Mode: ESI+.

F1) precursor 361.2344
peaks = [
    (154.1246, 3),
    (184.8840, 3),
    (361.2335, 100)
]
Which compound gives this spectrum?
Ion formula probably C20H34NaO4+. A better scan would help confirm this. Observed at 9.0 min.

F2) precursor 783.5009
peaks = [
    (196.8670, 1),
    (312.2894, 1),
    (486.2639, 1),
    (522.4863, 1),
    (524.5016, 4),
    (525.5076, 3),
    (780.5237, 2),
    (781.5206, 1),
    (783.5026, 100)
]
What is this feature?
Ion formula probably C44H72NaO10+. A better scan would help confirm this. Observed at 9.2 min.

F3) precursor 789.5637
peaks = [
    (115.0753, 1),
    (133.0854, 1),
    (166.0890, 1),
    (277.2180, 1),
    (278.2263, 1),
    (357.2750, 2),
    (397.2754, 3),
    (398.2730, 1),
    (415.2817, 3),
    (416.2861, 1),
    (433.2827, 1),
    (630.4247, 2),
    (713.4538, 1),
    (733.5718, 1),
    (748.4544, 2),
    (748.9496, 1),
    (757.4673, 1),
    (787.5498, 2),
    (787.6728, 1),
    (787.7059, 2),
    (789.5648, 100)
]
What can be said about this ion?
Ion formula probably C48H78NaO7+. A better scan would help confirm this. Observed at 8.8 min.

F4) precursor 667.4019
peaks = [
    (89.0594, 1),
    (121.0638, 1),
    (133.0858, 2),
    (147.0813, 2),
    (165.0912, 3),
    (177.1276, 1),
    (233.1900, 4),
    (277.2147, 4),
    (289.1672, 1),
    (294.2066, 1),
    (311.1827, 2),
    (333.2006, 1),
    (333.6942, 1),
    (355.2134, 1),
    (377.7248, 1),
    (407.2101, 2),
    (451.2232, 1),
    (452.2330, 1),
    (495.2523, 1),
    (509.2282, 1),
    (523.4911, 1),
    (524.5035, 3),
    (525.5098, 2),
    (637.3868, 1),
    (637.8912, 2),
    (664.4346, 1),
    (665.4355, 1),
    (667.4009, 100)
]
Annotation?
Low-mass fragments fit 165.0912 C10H13O2+, 133.0858 C6H13O3+, 89.0594 C4H9O2+. No confident formula. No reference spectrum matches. Observed at 8.8 min.

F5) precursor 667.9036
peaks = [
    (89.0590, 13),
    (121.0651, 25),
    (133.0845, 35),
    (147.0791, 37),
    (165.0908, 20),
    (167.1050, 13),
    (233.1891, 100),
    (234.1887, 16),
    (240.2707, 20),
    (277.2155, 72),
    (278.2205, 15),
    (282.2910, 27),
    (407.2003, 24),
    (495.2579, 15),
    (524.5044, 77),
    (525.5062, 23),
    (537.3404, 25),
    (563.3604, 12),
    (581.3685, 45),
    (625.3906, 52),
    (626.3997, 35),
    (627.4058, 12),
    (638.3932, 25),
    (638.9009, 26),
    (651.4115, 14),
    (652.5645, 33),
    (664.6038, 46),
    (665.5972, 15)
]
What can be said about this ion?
Low-mass fragments fit 121.0651 C8H9O+, 89.0590 C4H9O2+. No confident formula. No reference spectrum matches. Observed at 8.9 min.

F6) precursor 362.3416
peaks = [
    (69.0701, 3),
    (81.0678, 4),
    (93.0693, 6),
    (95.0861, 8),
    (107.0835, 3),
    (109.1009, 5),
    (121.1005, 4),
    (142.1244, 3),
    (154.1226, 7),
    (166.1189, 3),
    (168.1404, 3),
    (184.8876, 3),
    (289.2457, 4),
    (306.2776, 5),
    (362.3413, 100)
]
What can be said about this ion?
Ion formula probably C24H44NO+. A better scan would help confirm this. Observed at 8.9 min.
Peak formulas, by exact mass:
- m/z 69.0701 C5H9+
- m/z 93.0693 C7H9+
- m/z 95.0861 C7H11+
- m/z 109.1009 C8H13+
- m/z 121.1005 C9H13+
- m/z 154.1226 C9H16NO+
- m/z 306.2776 C20H36NO+ (C4H8 lost)
- m/z 362.3413 precursor

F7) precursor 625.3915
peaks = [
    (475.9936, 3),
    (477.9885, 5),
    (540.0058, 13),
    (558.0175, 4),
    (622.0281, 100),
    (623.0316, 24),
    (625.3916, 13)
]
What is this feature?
Ion formula probably C32H58NaO10+. Another ion of the same compound would help confirm this. Much of the strong signal is not assigned to this ion. Observed at 9.3 min.

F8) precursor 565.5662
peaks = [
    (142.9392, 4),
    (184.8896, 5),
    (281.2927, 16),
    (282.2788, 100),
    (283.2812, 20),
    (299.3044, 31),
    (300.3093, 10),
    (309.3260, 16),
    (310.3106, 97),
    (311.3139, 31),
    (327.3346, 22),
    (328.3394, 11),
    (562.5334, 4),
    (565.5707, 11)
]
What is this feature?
[M+H]+ of C36H72N2O2; probably N-[2-(hexadecanoylamino)ethyl]octadecanamide, CCCCCCCCCCCCCCCCCC(=O)NCCNC(=O)CCCCCCCCCCCCCCC or a near isomer. Class: Fatty Acyls. Observed at 9.3 min.
Chance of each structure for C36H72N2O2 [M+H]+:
- 0.73 N-[2-(hexadecanoylamino)ethyl]octadecanamide, CCCCCCCCCCCCCCCCCC(=O)NCCNC(=O)CCCCCCCCCCCCCCC
- 0.27 other
Peak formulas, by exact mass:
- m/z 282.2788 C18H36NO+
- m/z 299.3044 C18H39N2O+
- m/z 309.3260 C20H41N2+
- m/z 310.3106 C20H40NO+
- m/z 327.3346 C20H43N2O+
- m/z 565.5707 precursor

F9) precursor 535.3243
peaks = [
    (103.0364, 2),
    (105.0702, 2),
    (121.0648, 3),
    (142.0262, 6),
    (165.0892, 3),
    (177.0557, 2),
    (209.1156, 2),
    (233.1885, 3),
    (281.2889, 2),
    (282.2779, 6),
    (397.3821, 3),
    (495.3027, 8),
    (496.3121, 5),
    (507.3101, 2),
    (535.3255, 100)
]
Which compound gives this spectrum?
Low-mass fragments fit 121.0648 C8H9O+, 105.0702 C8H9+. No confident formula. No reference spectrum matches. Observed at 9.0 min.

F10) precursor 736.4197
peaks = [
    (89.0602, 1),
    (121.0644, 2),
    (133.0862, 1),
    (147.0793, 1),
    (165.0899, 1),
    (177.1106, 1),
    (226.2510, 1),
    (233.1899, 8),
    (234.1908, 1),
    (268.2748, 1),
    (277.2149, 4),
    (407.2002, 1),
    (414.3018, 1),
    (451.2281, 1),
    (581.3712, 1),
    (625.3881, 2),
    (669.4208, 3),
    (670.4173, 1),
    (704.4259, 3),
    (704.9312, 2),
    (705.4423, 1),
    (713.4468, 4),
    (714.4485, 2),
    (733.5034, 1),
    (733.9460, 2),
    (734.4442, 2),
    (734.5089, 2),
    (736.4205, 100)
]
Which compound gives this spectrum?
Low-mass fragments fit 133.0862 C6H13O3+, 121.0644 C8H9O+. No confident formula. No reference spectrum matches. Observed at 8.9 min.

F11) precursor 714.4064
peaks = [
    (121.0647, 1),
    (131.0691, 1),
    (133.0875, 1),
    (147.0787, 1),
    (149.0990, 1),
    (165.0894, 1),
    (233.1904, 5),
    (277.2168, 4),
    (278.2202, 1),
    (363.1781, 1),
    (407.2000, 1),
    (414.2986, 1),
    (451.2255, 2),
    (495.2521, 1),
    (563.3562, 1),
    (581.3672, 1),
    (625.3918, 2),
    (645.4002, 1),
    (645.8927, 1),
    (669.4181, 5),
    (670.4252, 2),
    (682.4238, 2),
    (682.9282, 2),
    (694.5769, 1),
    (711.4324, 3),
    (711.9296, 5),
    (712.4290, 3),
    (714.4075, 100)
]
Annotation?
Low-mass fragments fit 121.0647 C8H9O+. No confident formula. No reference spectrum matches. Observed at 8.9 min.

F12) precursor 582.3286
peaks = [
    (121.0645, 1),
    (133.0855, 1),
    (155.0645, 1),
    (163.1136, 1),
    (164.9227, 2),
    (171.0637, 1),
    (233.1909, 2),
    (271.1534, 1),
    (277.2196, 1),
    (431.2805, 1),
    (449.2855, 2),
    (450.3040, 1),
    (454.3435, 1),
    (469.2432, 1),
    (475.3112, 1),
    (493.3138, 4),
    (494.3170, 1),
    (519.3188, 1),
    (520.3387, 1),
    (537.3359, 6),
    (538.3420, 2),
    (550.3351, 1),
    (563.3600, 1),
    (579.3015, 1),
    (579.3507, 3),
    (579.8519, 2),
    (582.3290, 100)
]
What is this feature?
Low-mass fragments fit 133.0855 C6H13O3+, 121.0645 C8H9O+. No confident formula. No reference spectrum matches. Observed at 9.1 min.

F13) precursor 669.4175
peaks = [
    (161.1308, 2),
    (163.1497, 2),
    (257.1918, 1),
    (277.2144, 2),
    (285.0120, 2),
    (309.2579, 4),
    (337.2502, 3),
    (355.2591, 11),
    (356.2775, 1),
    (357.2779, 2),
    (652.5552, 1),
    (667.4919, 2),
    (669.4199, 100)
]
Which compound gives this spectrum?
Ion formula probably C34H62NaO11+. Another ion of the same compound would help confirm this. Observed at 9.3 min.
Peak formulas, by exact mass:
- m/z 277.2144 C18H29O2+
- m/z 309.2579 C23H33+
- m/z 355.2591 C22H36NaO2+
- m/z 357.2779 C24H37O2+
- m/z 669.4199 precursor

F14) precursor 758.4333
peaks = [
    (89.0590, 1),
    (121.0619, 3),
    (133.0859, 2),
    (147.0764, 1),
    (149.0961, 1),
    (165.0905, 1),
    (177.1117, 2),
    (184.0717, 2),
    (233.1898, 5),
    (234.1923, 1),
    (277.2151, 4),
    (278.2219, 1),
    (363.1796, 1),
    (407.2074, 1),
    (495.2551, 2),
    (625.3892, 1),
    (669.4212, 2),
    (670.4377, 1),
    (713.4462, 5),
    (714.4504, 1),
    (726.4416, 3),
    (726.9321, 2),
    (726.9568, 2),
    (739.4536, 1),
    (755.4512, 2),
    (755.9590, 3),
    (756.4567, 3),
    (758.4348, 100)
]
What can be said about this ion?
Low-mass fragments fit 149.0961 C10H13O+, 133.0859 C6H13O3+, 89.0590 C4H9O2+. No confident formula. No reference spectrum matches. Observed at 8.8 min.

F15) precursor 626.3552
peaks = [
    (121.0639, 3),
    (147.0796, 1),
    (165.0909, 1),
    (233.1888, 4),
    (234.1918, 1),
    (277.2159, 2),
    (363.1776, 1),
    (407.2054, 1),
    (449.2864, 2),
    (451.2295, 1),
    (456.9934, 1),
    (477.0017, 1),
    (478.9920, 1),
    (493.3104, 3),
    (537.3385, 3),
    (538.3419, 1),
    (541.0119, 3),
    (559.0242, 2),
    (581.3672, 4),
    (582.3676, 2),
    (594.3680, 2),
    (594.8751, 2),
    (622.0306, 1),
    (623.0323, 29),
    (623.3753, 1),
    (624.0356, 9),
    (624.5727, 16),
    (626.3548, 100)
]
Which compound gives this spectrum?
Ion formula probably C32H52NO11+. A better scan would help confirm this. Observed at 9.0 min.

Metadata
Organism: Homo sapiens
Instrument: maXis
Preparation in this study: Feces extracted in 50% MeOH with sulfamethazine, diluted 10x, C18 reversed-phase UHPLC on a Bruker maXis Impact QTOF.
Method: C18 RP-UHPLC, Bruker maXis Impact
Clinical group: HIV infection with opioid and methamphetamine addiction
Extract: 50% methanol
Material: feces
Treatment: with buffer
Project: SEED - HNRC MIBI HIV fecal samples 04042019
Keywords: CMI, SEED, HIV, fecal, Human
MassIVE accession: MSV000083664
